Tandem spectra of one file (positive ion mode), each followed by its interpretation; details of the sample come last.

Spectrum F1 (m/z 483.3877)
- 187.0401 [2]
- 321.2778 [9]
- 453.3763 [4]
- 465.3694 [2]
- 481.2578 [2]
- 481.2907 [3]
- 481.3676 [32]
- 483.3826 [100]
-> Tentative composition C30H52NaO3+. This scan alone may not settle the call. It comes off at 8.2 min.

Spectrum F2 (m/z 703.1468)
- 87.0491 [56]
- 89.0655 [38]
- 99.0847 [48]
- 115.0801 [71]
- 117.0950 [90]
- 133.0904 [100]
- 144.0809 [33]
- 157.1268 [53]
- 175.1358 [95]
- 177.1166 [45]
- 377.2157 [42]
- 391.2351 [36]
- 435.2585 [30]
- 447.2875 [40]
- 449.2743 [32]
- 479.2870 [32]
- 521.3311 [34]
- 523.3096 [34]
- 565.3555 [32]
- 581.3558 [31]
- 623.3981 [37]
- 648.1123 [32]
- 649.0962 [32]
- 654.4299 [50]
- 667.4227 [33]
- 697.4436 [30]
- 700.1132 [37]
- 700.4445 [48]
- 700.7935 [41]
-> Reads as siloxane background ion. This scan alone may not settle the call. It comes off at 9.5 min.

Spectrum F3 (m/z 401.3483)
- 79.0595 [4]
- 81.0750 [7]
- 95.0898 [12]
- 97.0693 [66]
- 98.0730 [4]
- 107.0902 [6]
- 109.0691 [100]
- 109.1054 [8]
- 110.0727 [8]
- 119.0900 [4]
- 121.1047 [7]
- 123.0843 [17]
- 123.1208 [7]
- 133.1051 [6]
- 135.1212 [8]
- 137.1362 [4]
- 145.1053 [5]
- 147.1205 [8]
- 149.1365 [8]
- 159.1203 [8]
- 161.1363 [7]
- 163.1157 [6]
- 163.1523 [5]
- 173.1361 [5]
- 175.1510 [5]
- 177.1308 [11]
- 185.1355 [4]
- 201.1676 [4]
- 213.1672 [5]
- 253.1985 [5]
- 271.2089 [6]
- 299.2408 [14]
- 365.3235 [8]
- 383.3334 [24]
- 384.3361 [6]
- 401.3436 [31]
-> C27H45O2+; most likely C27H44O2 as [M+H]+. No structure assigned. Some main peaks are unassigned, so the spectrum may be mixed. It comes off at 8.2 min.

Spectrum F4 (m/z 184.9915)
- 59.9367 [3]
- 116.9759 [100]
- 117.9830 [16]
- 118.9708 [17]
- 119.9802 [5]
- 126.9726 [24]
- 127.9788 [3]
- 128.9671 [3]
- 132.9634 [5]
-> Reads as inorganic or metal-containing ion. It comes off at 12.3 min.

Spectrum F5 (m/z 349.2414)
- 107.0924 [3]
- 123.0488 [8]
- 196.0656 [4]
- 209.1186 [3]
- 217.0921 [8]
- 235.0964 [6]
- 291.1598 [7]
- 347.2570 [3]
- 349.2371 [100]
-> Tentative composition C21H33O4+. This scan alone may not settle the call. It comes off at 6.9 min.

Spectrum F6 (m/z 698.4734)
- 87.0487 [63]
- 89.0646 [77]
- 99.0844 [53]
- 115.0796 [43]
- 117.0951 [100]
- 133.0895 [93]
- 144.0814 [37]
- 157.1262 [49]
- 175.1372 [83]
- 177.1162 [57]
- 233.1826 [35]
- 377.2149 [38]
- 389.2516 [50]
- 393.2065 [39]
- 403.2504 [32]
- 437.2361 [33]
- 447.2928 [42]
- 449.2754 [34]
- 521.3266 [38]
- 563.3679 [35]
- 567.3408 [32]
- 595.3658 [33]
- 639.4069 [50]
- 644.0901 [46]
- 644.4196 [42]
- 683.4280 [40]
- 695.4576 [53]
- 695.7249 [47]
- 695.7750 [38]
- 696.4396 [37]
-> Tentative composition C34H68NO13+. This spectrum alone may not be enough to confirm it. It comes off at 9.3 min.

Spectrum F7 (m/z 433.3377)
- 95.0908 [7]
- 107.0893 [8]
- 119.0904 [4]
- 121.1045 [10]
- 123.0473 [5]
- 140.0729 [4]
- 145.1047 [7]
- 147.1206 [13]
- 149.0986 [10]
- 149.1390 [9]
- 157.1059 [4]
- 159.1216 [10]
- 160.1241 [6]
- 161.1373 [22]
- 163.0801 [4]
- 163.1521 [5]
- 173.1370 [11]
- 187.1502 [4] C14H19+
- 189.1662 [4]
- 199.1517 [4]
- 201.1676 [5]
- 211.1012 [5]
- 213.1663 [4]
- 255.2142 [93] C19H27+
- 256.2154 [16]
- 273.2253 [100] C19H29O+
- 274.2278 [17]
- 357.2775 [5]
- 384.2933 [8]
- 397.3148 [3]
- 413.3483 [9]
- 415.3246 [21] C27H43O3+ (H2O lost)
- 416.3301 [9]
- 430.3165 [4]
- 431.3209 [4]
- 433.3338 [8] precursor
-> Tentative composition C27H45O4+. This scan alone may not settle the call. It comes off at 7.2 min.
Ranked candidates for C27H44O4 [M+H]+: 0.15 CC1COC(C2(O)OC3CC4C5CCC6CC(O)CCC6(C)C5CCC4(C)C3C2C)C1; 0.03 CC1COC2(OC3CC4C5CCC6CC(O)CCC6(C)C5CCC4(C)C3C2C)C(O)C1; 0.03 Barbourgenin, CC1C2C(CC3C4CCC5CC(O)CCC5(C)C4CCC32C)OC12CCC(CO)CO2; 0.79 none of these

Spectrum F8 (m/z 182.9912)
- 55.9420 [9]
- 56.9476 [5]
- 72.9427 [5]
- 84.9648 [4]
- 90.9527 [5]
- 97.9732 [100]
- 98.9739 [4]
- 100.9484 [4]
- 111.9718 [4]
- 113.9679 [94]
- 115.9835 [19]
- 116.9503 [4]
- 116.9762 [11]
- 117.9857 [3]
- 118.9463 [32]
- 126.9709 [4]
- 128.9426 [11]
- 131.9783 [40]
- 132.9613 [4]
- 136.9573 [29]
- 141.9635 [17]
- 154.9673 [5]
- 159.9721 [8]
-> Reads as inorganic or metal-containing ion. It comes off at 12.5 min.

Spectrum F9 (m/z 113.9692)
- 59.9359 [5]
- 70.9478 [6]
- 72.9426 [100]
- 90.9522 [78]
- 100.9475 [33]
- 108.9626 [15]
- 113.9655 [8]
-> Reads as inorganic or metal-containing ion. This scan alone may not settle the call. It comes off at 12.5 min.

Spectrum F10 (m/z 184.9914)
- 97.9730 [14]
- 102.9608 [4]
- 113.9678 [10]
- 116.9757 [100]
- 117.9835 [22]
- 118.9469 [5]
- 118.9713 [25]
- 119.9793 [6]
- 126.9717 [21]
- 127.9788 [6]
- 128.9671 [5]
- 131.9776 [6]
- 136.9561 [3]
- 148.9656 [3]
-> Reads as inorganic or metal-containing ion. It comes off at 12.4 min.

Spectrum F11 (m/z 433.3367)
- 107.0888 [5]
- 109.1067 [3]
- 121.1045 [4]
- 133.1056 [4]
- 135.1205 [8]
- 137.0627 [3]
- 147.1203 [14]
- 159.1226 [7]
- 161.1365 [13]
- 173.1366 [7]
- 179.0408 [7]
- 187.1506 [3]
- 255.2132 [54] C19H27+
- 256.2172 [15]
- 273.2243 [100] C19H29O+
- 274.2277 [23]
- 357.2801 [6] C24H37O2+ (C3H8O2 lost)
- 415.3245 [24] C27H43O3+ (H2O lost)
- 416.3296 [4]
- 431.3061 [4]
- 433.3324 [8] precursor
-> Tentative composition C27H45O4+. This scan alone may not settle the call. It comes off at 7.1 min.
Ranked candidates for C27H44O4 [M+H]+: 0.15 CC1COC(C2(O)OC3CC4C5CCC6CC(O)CCC6(C)C5CCC4(C)C3C2C)C1; 0.03 CC1COC2(OC3CC4C5CCC6CC(O)CCC6(C)C5CCC4(C)C3C2C)C(O)C1; 0.03 Barbourgenin, CC1C2C(CC3C4CCC5CC(O)CCC5(C)C4CCC32C)OC12CCC(CO)CO2; 0.79 none of these

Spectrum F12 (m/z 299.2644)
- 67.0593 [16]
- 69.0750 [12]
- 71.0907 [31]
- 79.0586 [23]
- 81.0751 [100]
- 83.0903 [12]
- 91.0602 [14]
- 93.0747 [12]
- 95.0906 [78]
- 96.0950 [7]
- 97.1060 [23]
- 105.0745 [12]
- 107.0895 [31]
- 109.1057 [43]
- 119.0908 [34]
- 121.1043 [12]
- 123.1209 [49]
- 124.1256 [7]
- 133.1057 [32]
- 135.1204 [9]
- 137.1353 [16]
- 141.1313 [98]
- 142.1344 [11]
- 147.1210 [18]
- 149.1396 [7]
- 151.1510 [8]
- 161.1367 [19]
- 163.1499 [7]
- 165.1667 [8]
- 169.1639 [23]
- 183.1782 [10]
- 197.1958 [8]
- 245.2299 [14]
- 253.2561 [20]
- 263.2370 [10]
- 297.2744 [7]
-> No formula scored well. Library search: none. It comes off at 7.5 min.

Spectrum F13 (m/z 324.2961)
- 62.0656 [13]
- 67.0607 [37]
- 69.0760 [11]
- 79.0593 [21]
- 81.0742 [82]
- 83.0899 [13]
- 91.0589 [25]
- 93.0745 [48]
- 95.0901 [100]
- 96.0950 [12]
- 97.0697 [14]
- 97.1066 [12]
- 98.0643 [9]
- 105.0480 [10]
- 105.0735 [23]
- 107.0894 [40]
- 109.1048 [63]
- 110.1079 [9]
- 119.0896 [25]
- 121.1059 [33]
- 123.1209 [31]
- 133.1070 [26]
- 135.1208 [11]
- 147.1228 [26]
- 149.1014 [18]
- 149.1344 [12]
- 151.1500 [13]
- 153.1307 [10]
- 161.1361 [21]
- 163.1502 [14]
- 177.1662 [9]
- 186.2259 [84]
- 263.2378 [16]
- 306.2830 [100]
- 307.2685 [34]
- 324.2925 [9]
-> Losses from the precursor: NH3 to 307.2685. No formula scored well. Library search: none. It comes off at 7.4 min.

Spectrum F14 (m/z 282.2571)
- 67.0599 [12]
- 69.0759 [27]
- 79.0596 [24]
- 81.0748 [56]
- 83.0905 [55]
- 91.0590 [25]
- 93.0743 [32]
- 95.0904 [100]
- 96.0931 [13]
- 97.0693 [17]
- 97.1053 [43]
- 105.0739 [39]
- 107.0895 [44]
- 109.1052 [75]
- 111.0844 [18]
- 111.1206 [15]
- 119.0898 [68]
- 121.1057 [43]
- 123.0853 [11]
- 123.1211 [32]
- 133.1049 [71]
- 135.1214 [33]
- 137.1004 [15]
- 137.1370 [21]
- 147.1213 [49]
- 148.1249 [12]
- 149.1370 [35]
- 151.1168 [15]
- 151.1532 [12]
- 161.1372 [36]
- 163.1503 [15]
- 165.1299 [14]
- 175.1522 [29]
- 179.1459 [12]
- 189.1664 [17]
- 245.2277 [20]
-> No formula scored well. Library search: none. It comes off at 7.0 min.

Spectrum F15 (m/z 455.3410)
- 93.0776 [1]
- 95.0881 [1]
- 109.1037 [1]
- 115.0409 [13] C5H7O3+
- 121.1043 [1]
- 145.1059 [1]
- 147.1190 [1] C11H15+
- 165.0964 [2]
- 173.1362 [1]
- 175.1509 [1]
- 199.1439 [1]
- 203.1092 [1]
- 363.2853 [3]
- 455.3356 [100] precursor
-> C24H48NaO6+; most likely C24H48O6 as [M+Na]+. No structure assigned. Likely class: Fatty Acyls. This scan alone may not settle the call. It comes off at 7.4 min.

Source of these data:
Organism or sample type: Mus musculus
MS platform: impact
Treatment: Trypanosoma cruzi infection (CL+Luc)
Health: Chagas disease (infected)
Latitude and longitude as deposited: 32.84 N, 117.26 W
Infection phase: post
Time: day 90 post-infection
Material: feces
Extract: 50% methanol
Method: LC-MS C18 positive ESI, maXis Impact
